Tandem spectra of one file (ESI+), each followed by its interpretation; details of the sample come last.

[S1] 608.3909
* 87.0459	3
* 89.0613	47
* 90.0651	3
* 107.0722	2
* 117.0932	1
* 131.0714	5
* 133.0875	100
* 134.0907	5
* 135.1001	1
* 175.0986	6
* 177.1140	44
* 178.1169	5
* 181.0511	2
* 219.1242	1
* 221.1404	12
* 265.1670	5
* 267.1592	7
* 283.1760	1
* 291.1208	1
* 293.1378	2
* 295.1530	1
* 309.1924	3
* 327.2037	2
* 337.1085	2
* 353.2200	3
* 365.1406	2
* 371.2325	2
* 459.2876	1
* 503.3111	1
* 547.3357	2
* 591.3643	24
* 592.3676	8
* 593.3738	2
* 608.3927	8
Best ion formula, uncertain: C26H58NO14+. A better scan would help confirm this. (p = 0.55). Eluted at 3.4 min.
Possible structures for C26H54O14 [M+NH4]+ (probability): HO-PEG13-OH, OCCOCCOCCOCCOCCOCCOCCOCCOCCOCCOCCOCCOCCO (0.33); other (0.67)
Fragment ions: 608.3927: C26H58NO14+ precursor; 591.3643: C26H55O14+ loss of NH3; 267.1592: C15H23O4+; 265.1670: C12H25O6+; 221.1404: C10H21O5+; 177.1140: C8H17O4+; 175.0986: C8H15O4+; 133.0875: C6H13O3+; 131.0714: C6H11O3+; 89.0613: C4H9O2+

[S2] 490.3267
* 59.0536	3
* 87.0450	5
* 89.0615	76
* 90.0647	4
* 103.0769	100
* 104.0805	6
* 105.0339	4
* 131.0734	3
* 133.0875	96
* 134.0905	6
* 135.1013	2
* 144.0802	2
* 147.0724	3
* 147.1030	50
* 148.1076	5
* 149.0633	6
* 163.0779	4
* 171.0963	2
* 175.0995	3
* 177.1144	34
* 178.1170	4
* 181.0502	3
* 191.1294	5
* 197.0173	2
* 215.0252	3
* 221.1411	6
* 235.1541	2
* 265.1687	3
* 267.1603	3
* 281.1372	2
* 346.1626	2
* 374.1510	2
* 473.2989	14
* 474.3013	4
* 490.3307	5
Likely COCCOCCOCCOCCOCCOCCOCCOCCOCCOCCO (C21H44O11, [M+NH4]+). Class: Organooxygen compounds. (p = 0.74). Eluted at 3.4 min.
Possible structures for C21H44O11 [M+NH4]+ (probability): COCCOCCOCCOCCOCCOCCOCCOCCOCCOCCO (0.74); other (0.26)
Fragment ions: 490.3307: C21H48NO11+ precursor; 473.2989: C21H45O11+ loss of NH3; 221.1411: C10H21O5+; 191.1294: C9H19O4+ (piece *CCOCCOCCOCCOC); 177.1144: C8H17O4+; 147.1030: C7H15O3+ (piece *CCOCCOCCOC); 133.0875: C6H13O3+; 103.0769: C5H11O2+ (piece *CCOCCOC); 89.0615: C4H9O2+; 87.0450: C4H7O2+

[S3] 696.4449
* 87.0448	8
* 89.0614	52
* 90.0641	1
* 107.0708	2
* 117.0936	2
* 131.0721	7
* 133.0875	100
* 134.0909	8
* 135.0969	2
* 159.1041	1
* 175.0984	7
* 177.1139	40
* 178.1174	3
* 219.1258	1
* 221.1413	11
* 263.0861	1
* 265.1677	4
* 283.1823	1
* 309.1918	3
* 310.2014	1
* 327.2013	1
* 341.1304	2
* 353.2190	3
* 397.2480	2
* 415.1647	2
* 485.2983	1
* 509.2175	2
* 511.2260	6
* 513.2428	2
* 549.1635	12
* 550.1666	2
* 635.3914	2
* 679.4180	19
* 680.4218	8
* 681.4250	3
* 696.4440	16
[M+NH4]+ of C30H62O16; best candidate, uncertain: HO-PEG15-OH, OCCOCCOCCOCCOCCOCCOCCOCCOCCOCCOCCOCCOCCOCCOCCO. A better scan would help confirm this. (p = 0.66). Eluted at 3.5 min.
Possible structures for C30H62O16 [M+NH4]+ (probability): HO-PEG15-OH, OCCOCCOCCOCCOCCOCCOCCOCCOCCOCCOCCOCCOCCOCCOCCO (0.66); other (0.34)
Fragment ions: 696.4440: C30H66NO16+ precursor; 679.4180: C30H63O16+ loss of NH3; 511.2260: C18H39O16+; 265.1677: C12H25O6+; 221.1413: C10H21O5+; 177.1139: C8H17O4+; 175.0984: C8H15O4+; 133.0875: C6H13O3+; 131.0721: C6H11O3+; 89.0614: C4H9O2+; 87.0448: C4H7O2+

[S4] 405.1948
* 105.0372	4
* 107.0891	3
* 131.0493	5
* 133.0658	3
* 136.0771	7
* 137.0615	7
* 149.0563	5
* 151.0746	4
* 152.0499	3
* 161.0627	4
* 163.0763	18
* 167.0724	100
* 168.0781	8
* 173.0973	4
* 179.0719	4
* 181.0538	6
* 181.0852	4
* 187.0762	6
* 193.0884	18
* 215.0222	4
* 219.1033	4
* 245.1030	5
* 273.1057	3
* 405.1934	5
Likely formula C22H28O7 ([M+H]+, ion C22H29O7+). (p = 0.71). Eluted at 3.5 min.
Possible structures (probability): COc1cc(CCC(=O)CC(O)CCc2cc(OC)c(O)c(OC)c2)ccc1O as [M+H]+ (0.30); COc1cc(CCC2CC(O)CC(c3cc(OC)c(O)c(OC)c3)O2)ccc1O as [M+H]+ (0.09); 5,5'-Dimethoxysecoisolariciresinol, COc1cc(CC(CO)C(CO)Cc2cc(OC)c(O)c(OC)c2)cc(OC)c1O as [M+H-H2O]+ (0.04); other (0.57)
Fragment ions: 405.1934: C22H29O7+ precursor; 245.1030: C11H17O6+; 193.0884: C11H13O3+; 187.0762: C12H11O2+; 167.0724: C9H11O3+; 163.0763: C10H11O2+; 137.0615: C8H9O2+; 131.0493: C9H7O+

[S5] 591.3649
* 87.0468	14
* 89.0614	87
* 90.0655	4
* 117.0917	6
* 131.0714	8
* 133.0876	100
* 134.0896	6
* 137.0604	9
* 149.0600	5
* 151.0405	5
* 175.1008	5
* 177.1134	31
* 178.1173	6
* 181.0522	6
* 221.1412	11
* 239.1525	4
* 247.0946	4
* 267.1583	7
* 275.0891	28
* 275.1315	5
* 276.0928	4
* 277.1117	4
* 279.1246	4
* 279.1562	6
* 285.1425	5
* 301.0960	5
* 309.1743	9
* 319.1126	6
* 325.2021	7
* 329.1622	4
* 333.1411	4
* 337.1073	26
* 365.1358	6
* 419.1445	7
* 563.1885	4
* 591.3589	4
[M+H]+ of C26H54O14; best candidate, uncertain: HO-PEG13-OH, OCCOCCOCCOCCOCCOCCOCCOCCOCCOCCOCCOCCOCCO. A better scan would help confirm this. (p = 0.69). Eluted at 3.4 min.
Possible structures for C26H54O14 [M+H]+ (probability): HO-PEG13-OH, OCCOCCOCCOCCOCCOCCOCCOCCOCCOCCOCCOCCOCCO (0.69); other (0.31)
Fragment ions: 591.3589: C26H55O14+ precursor; 325.2021: C18H29O5+; 309.1743: C17H25O5+; 301.0960: C13H17O8+; 275.1315: C16H19O4+; 267.1583: C15H23O4+; 221.1412: C10H21O5+; 181.0522: C9H9O4+; 177.1134: C8H17O4+; 151.0405: C8H7O3+; 149.0600: C9H9O2+; 137.0604: C8H9O2+; 133.0876: C6H13O3+; 131.0714: C6H11O3+; 117.0917: C6H13O2+; 89.0614: C4H9O2+

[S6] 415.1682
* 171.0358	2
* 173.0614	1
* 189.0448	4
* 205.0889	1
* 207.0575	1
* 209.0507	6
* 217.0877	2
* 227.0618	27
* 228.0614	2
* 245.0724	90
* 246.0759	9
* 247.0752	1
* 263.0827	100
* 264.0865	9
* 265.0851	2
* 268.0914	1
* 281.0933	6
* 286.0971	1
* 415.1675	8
Best ion formula, uncertain: C30H23O2+. May be an in-source fragment. Some main peaks are unassigned, so the spectrum may be mixed. Eluted at 3.5 min.

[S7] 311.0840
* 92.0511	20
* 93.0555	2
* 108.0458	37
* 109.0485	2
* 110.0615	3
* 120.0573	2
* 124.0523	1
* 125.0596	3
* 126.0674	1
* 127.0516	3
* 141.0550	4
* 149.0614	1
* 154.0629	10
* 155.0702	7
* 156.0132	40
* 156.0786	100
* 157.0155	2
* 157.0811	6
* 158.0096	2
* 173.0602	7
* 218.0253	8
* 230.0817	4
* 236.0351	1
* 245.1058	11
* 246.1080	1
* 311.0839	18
[M+H]+ of C12H14N4O4S; best candidate, uncertain: Sulfadimethoxine, COc1cc(NS(=O)(=O)c2ccc(N)cc2)nc(OC)n1. Class: Benzene and substituted derivatives. A better scan would help confirm this. (p = 0.66). Eluted at 3.9 min.
Possible structures for C12H14N4O4S [M+H]+ (probability): Sulfadimethoxine, COc1cc(NS(=O)(=O)c2ccc(N)cc2)nc(OC)n1 (0.66); sulphamoprine, COc1cc(OC)nc(NS(=O)(=O)c2ccc(N)cc2)n1 (0.08); Sulfadoxine, COc1ncnc(NS(=O)(=O)c2ccc(N)cc2)c1OC (0.04); other (0.22)
Fragment ions: 311.0839: C12H15N4O4S+ precursor; 245.1058: C12H13N4O2+ loss of H2O2S; 218.0253: C6H8N3O4S+ loss of C6H7N; 156.0786: C6H10N3O2+; 156.0132: C6H6NO2S+; 155.0702: C8H11O3+; 154.0629: C6H8N3O2+; 108.0458: C6H6NO+; 92.0511: C6H6N+

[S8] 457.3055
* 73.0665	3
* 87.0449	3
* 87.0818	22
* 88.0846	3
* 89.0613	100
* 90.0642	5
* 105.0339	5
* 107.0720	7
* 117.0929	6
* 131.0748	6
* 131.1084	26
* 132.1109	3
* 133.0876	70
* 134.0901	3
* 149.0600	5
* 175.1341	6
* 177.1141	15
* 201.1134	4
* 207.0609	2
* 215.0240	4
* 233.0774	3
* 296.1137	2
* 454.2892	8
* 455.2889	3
Likely formula C21H44O10 ([M+H]+, ion C21H45O10+). Class: Organooxygen compounds. A better scan would help confirm this. (p = 0.84). Eluted at 3.9 min.
Possible structures for C21H44O10 [M+H]+ (probability): CCCOCCOCCOCCOCCOCCOCCOCCOCCOCCO (0.17); CC(C)OCCOCCOCCOCCOCCOCCOCCOCCOCCO (0.08); other (0.75)
Fragment ions: 177.1141: C8H17O4+; 175.1341: C9H19O3+; 149.0600: C9H9O2+; 133.0876: C6H13O3+; 131.1084: C7H15O2+; 117.0929: C6H13O2+; 107.0720: C4H11O3+; 105.0339: C7H5O+; 89.0613: C4H9O2+; 87.0818: C5H11O+

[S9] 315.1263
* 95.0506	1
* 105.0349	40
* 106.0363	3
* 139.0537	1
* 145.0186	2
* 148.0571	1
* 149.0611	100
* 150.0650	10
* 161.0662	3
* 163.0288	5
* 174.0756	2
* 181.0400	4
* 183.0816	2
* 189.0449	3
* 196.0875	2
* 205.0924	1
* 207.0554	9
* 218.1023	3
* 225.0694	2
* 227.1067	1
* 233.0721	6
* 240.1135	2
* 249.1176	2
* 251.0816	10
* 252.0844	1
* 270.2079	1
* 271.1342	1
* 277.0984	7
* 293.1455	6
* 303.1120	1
Likely Diethylene glycol dibenzoate, O=C(OCCOCCOC(=O)c1ccccc1)c1ccccc1 or a close isomer (C18H18O5, [M+H]+). (p = 0.85). Eluted at 3.4 min.
Possible structures for C18H18O5 [M+H]+ (probability): Diethylene glycol dibenzoate, O=C(OCCOCCOC(=O)c1ccccc1)c1ccccc1 (0.46); other (0.54)
Fragment ions: 149.0611: C9H9O2+; 105.0349: C7H5O+

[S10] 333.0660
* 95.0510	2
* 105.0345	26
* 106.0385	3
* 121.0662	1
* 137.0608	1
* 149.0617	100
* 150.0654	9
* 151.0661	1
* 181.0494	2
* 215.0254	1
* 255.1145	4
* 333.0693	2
[M+Na]+ of C12H14N4O4S; best candidate, uncertain: Sulfadimethoxine, COc1cc(NS(=O)(=O)c2ccc(N)cc2)nc(OC)n1. This ion alone may not settle the call. (p = 0.65). Eluted at 3.9 min.
Fragment ions: 149.0617: C9H9O2+; 105.0345: C7H5O+

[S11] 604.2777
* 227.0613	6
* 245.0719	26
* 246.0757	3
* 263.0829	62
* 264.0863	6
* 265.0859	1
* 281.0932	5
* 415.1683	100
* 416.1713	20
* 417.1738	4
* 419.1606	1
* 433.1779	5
Likely formula C30H39N5O7 ([M+Na]+, ion C30H39N5NaO7+). This ion alone may not settle the call. (p = 0.75). Eluted at 3.5 min.

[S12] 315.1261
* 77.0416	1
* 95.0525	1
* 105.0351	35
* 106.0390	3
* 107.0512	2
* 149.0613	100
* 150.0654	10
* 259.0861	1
Likely Diethylene glycol dibenzoate, O=C(OCCOCCOC(=O)c1ccccc1)c1ccccc1 or a close isomer (C18H18O5, [M+H]+). (p = 0.89). Eluted at 4.0 min.
Possible structures for C18H18O5 [M+H]+ (probability): Diethylene glycol dibenzoate, O=C(OCCOCCOC(=O)c1ccccc1)c1ccccc1 (0.48); other (0.52)
Fragment ions: 149.0613: C9H9O2+; 105.0351: C7H5O+

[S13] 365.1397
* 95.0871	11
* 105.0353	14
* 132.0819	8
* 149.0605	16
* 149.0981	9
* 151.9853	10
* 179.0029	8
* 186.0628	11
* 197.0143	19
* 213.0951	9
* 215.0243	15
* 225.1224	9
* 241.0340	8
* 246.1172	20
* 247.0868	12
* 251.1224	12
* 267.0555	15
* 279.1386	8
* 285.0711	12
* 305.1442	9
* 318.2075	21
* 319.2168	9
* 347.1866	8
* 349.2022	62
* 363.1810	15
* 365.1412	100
Best ion formula, uncertain: C20H22NaO5+. A better scan would help confirm this. Eluted at 3.8 min.

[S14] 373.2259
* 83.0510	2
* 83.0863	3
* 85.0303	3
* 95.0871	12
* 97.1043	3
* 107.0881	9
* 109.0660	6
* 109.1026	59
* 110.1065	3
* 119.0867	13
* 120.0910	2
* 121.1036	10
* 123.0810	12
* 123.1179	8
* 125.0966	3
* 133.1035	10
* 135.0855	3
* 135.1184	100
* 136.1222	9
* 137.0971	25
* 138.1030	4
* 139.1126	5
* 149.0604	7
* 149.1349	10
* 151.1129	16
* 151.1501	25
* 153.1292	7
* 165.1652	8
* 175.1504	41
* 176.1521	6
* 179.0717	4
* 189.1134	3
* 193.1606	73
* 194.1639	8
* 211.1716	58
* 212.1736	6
[M+H]+ of C19H32O7; a weak lead is CC1=C(CCC(C)OC2OC(CO)C(O)C(O)C2O)C(C)(C)CC(=O)C1 or something close to it. Class: Fatty Acyls. A better scan would help confirm this. (p = 0.55). Eluted at 3.6 min.
Possible structures for C19H32O7 [M+H]+ (probability): CC1=C(CCC(C)OC2OC(CO)C(O)C(O)C2O)C(C)(C)CC(=O)C1 (0.45); other (0.55)
Fragment ions: 211.1716: C13H23O2+; 193.1606: C13H21O+; 175.1504: C13H19+; 165.1652: C12H21+; 153.1292: C10H17O+; 151.1501: C11H19+; 151.1129: C10H15O+; 149.1349: C11H17+; 149.0604: C9H9O2+; 139.1126: C9H15O+; 137.0971: C9H13O+; 135.1184: C10H15+; 133.1035: C10H13+; 123.1179: C9H15+; 123.0810: C8H11O+; 121.1036: C9H13+; 119.0867: C9H11+; 109.1026: C8H13+; 109.0660: C7H9O+; 95.0871: C7H11+

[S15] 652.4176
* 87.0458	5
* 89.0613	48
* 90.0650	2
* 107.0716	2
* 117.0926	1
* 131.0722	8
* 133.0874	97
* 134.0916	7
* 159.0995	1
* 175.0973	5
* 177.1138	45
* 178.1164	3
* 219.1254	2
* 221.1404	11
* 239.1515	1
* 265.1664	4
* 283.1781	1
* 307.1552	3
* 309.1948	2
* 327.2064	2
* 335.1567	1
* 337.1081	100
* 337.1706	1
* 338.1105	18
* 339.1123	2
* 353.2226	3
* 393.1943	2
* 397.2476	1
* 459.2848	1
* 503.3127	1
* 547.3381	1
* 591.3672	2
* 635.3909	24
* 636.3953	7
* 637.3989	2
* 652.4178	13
Ion formula C28H62NO15+; adduct and structure open. (p = 0.98). Eluted at 3.5 min.
Fragment ions: 652.4178: C28H62NO15+ precursor; 635.3909: C28H59O15+ loss of NH3; 265.1664: C12H25O6+; 221.1404: C10H21O5+; 177.1138: C8H17O4+; 175.0973: C8H15O4+; 133.0874: C6H13O3+; 131.0722: C6H11O3+; 89.0613: C4H9O2+; 87.0458: C4H7O2+

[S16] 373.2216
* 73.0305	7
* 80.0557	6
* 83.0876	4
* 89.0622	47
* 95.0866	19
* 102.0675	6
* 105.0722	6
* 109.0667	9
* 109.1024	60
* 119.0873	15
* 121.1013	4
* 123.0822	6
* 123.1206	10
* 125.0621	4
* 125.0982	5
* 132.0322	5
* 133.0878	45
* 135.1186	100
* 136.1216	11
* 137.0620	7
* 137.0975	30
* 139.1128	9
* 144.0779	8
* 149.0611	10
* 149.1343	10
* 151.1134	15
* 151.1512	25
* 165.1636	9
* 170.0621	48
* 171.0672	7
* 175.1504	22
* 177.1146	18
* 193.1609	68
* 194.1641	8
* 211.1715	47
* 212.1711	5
[M+H]+ of C19H32O7; a weak lead is CC1=C(CCC(C)OC2OC(CO)C(O)C(O)C2O)C(C)(C)CC(=O)C1 or something close to it. A better scan would help confirm this. (p = 0.53). Eluted at 3.6 min.
Possible structures for C19H32O7 [M+H]+ (probability): CC1=C(CCC(C)OC2OC(CO)C(O)C(O)C2O)C(C)(C)CC(=O)C1 (0.45); other (0.55)
Fragment ions: 211.1715: C13H23O2+; 193.1609: C13H21O+; 177.1146: C8H17O4+; 175.1504: C13H19+; 165.1636: C12H21+; 151.1134: C10H15O+; 149.1343: C11H17+; 149.0611: C9H9O2+; 139.1128: C9H15O+; 137.0975: C9H13O+; 137.0620: C8H9O2+; 135.1186: C10H15+; 133.0878: C6H13O3+; 125.0982: C8H13O+; 125.0621: C7H9O2+; 123.0822: C8H11O+; 121.1013: C9H13+; 119.0873: C9H11+; 109.1024: C8H13+; 109.0667: C7H9O+; 105.0722: C8H9+; 95.0866: C7H11+; 83.0876: C6H11+; 73.0305: C3H5O2+

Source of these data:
Organism: Homo sapiens
Instrument: maXis
Preparation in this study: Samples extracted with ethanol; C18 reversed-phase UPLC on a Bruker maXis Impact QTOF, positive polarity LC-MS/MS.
Method: C18 RP-UPLC maXis Impact positive mode
Clinical group: healthy late preterm infant
Material: feces
Keywords: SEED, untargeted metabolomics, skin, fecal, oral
